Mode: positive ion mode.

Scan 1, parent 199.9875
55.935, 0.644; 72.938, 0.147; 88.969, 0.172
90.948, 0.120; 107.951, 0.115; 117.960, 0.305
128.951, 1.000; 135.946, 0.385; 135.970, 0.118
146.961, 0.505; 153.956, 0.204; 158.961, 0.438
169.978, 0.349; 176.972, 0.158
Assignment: Reads as inorganic or metal-containing ion. Elutes at 346 s.

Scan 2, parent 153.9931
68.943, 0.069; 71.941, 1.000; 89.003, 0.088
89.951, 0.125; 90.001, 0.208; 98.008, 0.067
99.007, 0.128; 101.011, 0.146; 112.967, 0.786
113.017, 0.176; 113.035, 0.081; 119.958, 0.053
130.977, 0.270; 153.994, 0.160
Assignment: Reads as inorganic or metal-containing ion. A better scan would help confirm this. Elutes at 350 s.

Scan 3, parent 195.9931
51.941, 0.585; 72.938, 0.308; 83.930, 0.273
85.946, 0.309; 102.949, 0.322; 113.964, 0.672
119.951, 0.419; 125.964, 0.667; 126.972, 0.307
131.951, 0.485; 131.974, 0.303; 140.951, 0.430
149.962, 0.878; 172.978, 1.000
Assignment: Reads as inorganic or metal-containing ion. Elutes at 352 s.

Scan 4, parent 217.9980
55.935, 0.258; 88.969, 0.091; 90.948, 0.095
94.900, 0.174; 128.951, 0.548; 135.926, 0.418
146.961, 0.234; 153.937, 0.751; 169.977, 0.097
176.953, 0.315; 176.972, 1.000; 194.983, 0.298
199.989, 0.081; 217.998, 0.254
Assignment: Reads as inorganic or metal-containing ion. Elutes at 354 s.

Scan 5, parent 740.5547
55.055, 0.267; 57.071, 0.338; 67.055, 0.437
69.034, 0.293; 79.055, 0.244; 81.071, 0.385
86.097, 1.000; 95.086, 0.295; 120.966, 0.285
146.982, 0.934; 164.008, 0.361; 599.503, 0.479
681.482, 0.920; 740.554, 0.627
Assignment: By mass alone: 95.086 C7H11+, 86.097 C5H12N+, 81.071 C6H9+, 79.055 C6H7+, 69.034 C4H5O+, 67.055 C5H7+, 57.071 C4H9+, 55.055 C4H7+. Often a marker: 86.097 (leucine or isoleucine immonium); isomers are possible. Candidate ion formulas, none certain: C40H80NNaO7P+, score 0.43. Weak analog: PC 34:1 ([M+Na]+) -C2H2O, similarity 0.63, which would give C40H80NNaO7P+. Elutes at 326 s.

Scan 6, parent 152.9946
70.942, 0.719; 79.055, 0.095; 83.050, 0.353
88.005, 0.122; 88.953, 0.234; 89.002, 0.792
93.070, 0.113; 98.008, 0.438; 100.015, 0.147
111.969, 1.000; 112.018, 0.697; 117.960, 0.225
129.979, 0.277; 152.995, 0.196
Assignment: Reads as inorganic or metal-containing ion. A better scan would help confirm this. Elutes at 353 s.

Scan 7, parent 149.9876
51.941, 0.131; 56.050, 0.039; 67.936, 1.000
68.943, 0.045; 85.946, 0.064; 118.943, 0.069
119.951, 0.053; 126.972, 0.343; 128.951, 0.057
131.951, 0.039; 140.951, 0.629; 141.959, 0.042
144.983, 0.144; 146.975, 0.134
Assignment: Reads as inorganic or metal-containing ion. Elutes at 352 s.

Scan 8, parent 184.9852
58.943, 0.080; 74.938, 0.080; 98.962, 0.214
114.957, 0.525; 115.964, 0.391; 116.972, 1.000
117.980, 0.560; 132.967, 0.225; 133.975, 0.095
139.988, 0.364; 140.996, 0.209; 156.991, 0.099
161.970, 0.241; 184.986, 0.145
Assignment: Reads as inorganic or metal-containing ion. Elutes at 322 s.

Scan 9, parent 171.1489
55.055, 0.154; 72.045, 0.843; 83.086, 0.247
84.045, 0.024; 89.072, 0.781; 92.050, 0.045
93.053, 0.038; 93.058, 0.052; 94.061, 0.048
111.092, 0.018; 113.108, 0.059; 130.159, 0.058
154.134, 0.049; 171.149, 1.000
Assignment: Ion C9H19N2O+, likely [M+H]+ of C9H18N2O; structure open. Elutes at 328 s.
Chance of each structure for C9H18N2O [M+H]+: 3-Cyclohexyl-1,1-dimethylurea, CN(C)C(=O)NC1CCCCC1 0.28; not listed 0.72
Fragment ions: 55.055: C4H7+ loss of C5H12N2O; 72.045: C3H6NO+ loss of C6H13N; 83.086: C6H11+ loss of C3H8N2O; 89.072: C3H9N2O+ loss of C6H10; 92.050: C6H6N+ loss of C3H13NO; 113.108: C6H13N2+ loss of C3H6O; 171.149: C9H19N2O+ precursor

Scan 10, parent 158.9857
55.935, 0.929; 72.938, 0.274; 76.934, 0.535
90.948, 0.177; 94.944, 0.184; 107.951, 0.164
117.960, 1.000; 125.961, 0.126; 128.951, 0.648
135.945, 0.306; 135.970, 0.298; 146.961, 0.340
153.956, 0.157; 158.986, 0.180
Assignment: Reads as inorganic or metal-containing ion. Elutes at 357 s.

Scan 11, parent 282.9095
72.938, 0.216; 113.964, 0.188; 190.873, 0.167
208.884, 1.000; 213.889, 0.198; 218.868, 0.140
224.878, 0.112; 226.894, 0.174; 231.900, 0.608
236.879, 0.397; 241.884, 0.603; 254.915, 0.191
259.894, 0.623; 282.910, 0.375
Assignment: Reads as inorganic or metal-containing ion. Elutes at 353 s.

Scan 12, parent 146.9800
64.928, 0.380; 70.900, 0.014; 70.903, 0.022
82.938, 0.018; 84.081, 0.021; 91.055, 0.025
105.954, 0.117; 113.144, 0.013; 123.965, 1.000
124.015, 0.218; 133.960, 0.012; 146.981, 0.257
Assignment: Reads as inorganic or metal-containing ion. Elutes at 352 s.

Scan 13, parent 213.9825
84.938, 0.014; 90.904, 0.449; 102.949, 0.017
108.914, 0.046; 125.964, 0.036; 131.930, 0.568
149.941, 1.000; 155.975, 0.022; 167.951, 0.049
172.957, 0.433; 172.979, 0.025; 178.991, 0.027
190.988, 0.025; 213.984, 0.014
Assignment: Reads as inorganic or metal-containing ion. Elutes at 353 s.

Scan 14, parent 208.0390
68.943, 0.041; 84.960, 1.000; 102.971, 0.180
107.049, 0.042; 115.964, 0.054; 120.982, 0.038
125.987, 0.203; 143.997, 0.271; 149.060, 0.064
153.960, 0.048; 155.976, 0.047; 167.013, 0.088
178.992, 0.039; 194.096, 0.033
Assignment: Reads as calcium adduct ion (CaC7H10N3O2+). Elutes at 353 s.

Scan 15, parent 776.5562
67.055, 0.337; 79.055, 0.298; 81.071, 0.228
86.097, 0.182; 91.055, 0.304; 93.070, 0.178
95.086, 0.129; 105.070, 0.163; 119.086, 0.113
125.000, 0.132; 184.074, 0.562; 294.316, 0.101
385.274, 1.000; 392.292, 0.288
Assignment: Ion formula probably C45H79NO7P+. Elutes at 322 s.
Fragment ions: 67.055: C5H7+; 79.055: C6H7+; 81.071: C6H9+; 86.097: C5H12N+; 91.055: C7H7+; 93.070: C7H9+; 95.086: C7H11+; 105.070: C8H9+; 119.086: C9H11+; 125.000: C2H6O4P+; 184.074: C5H15NO4P+; 294.316: C20H40N+; 392.292: C24H40O4+•

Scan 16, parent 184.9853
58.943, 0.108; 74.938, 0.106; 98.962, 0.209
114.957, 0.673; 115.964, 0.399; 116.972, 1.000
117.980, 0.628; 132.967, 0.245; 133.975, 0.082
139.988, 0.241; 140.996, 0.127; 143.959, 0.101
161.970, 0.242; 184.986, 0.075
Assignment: Reads as inorganic or metal-containing ion. Elutes at 344 s.

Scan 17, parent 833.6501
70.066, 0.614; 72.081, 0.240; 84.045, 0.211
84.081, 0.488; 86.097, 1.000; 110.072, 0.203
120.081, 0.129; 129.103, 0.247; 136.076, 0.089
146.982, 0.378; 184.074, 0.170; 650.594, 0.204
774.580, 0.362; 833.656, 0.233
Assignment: Ion C47H91N2NaO6P+, likely [M+Na]+ of C47H91N2O6P; structure open. A better scan would help confirm this. Elutes at 347 s.
Fragment ions: 70.066: C4H8N+; 72.081: C4H10N+; 84.045: C4H6NO+; 84.081: C5H10N+; 86.097: C5H12N+; 120.081: C8H10N+; 129.103: C6H13N2O+; 136.076: C8H10NO+; 146.982: C2H5NaO4P+; 774.580: C44H82NNaO6P+ loss of C3H9N; 833.656: C47H91N2NaO6P+ precursor

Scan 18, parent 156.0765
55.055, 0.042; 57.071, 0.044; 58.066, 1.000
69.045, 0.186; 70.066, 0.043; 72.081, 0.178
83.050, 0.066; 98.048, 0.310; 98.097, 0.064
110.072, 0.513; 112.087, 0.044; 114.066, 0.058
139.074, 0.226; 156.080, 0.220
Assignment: Ion C6H10N3O2+, likely [M+H]+ of C6H9N3O2; structure open. Elutes at 328 s.
Chance of each structure for C6H9N3O2 [M+H]+: histidine, NC(Cc1c[nH]cn1)C(=O)O 0.36; not listed 0.64
Fragment ions: 55.055: C4H7+ loss of C2H3N3O2; 57.071: C4H9+ loss of C2HN3O2; 58.066: C3H8N+ loss of C3H2N2O2; 69.045: C3H5N2+ loss of C3H5NO2; 70.066: C4H8N+ loss of C2H2N2O2; 72.081: C4H10N+ loss of C2N2O2; 83.050: C5H7O+ loss of CH3N3O; 110.072: C5H8N3+ loss of CH2O2; 112.087: C5H10N3+ loss of CO2; 114.066: C4H8N3O+ loss of C2H2O; 139.074: C6H9N3O+•

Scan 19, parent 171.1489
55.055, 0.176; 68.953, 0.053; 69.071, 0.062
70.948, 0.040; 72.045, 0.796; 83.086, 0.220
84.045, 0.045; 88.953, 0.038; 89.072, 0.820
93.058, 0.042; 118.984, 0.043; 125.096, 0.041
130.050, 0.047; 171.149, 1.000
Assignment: Tentatively 3-Cyclohexyl-1,1-dimethylurea, CN(C)C(=O)NC1CCCCC1 (C9H18N2O, [M+H]+). Elutes at 340 s.
Chance of each structure for C9H18N2O [M+H]+: 3-Cyclohexyl-1,1-dimethylurea, CN(C)C(=O)NC1CCCCC1 0.54; not listed 0.46
Fragment ions: 55.055: C4H7+ loss of C5H12N2O; 69.071: C5H9+ loss of C4H10N2O; 72.045: C3H6NO+ loss of C6H13N; 83.086: C6H11+ loss of C3H8N2O; 84.045: C4H6NO+ loss of C5H13N; 89.072: C3H9N2O+ loss of C6H10; 125.096: C8H13O+ loss of CH6N2; 171.149: C9H19N2O+ precursor

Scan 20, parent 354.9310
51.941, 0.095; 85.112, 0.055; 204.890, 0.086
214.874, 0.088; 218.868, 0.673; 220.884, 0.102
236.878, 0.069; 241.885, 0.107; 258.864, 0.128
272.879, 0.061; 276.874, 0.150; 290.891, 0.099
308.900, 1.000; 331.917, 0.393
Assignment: Reads as inorganic or metal-containing ion. Elutes at 348 s.

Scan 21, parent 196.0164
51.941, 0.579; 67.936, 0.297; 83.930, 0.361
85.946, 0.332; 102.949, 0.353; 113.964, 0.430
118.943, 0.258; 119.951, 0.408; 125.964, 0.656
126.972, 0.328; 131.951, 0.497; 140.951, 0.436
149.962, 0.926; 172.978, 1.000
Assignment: Reads as inorganic or metal-containing ion. Elutes at 350 s.

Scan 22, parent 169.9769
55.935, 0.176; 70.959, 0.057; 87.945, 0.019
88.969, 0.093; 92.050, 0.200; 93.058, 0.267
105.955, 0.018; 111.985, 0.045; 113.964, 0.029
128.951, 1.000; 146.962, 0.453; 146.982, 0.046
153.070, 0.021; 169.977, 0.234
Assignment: Reads as inorganic or metal-containing ion. Elutes at 355 s.

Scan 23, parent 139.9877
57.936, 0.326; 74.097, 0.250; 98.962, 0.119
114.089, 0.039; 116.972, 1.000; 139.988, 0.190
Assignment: Reads as inorganic or metal-containing ion. Elutes at 342 s.

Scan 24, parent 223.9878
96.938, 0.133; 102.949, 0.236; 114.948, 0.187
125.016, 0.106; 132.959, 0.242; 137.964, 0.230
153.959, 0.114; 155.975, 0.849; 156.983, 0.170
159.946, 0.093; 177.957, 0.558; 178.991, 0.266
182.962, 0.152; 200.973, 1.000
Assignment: Reads as inorganic or metal-containing ion. Elutes at 344 s.

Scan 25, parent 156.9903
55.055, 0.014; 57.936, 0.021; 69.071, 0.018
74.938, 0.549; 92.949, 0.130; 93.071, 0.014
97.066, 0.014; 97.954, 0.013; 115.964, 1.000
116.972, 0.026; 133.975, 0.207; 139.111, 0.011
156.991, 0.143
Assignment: Reads as inorganic or metal-containing ion. Elutes at 346 s.

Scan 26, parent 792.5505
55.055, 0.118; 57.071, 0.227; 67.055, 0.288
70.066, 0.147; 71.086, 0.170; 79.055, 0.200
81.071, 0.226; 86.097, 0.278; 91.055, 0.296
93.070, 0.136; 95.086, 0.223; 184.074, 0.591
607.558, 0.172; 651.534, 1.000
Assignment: Ion formula probably C45H79NO8P+. Elutes at 343 s.
Fragment ions: 55.055: C4H7+; 57.071: C4H9+; 67.055: C5H7+; 70.066: C4H8N+; 71.086: C5H11+; 79.055: C6H7+; 81.071: C6H9+; 86.097: C5H12N+; 91.055: C7H7+; 93.070: C7H9+; 95.086: C7H11+; 184.074: C5H15NO4P+

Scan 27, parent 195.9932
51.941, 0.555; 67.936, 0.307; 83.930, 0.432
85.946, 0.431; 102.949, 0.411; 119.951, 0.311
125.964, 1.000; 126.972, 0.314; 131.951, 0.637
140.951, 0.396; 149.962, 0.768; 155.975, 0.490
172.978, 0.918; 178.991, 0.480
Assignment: Reads as inorganic or metal-containing ion. Elutes at 341 s.

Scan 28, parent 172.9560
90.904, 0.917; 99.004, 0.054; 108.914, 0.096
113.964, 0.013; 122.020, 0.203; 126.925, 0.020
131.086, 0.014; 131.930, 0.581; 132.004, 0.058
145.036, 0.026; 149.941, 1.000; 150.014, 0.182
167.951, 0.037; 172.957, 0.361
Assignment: Reads as inorganic or metal-containing ion. Elutes at 353 s.

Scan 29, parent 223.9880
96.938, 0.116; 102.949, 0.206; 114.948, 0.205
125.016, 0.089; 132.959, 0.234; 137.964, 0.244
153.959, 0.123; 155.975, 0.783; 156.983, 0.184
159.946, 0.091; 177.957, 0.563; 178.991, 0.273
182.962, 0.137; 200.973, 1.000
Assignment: Reads as inorganic or metal-containing ion. Elutes at 334 s.

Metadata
Organism: Mus musculus
Instrument: Q Exactive Plus
Run details: method: C8 reverse phase, positive polarity, ddMS2, Q Exactive Plus; health: influenza; extract: methanol-water then dichloromethane-methanol; treatment: influenza A virus infection; material: lung tissue; latitude and longitude as deposited: 35.19 N, 97.44 W
Study: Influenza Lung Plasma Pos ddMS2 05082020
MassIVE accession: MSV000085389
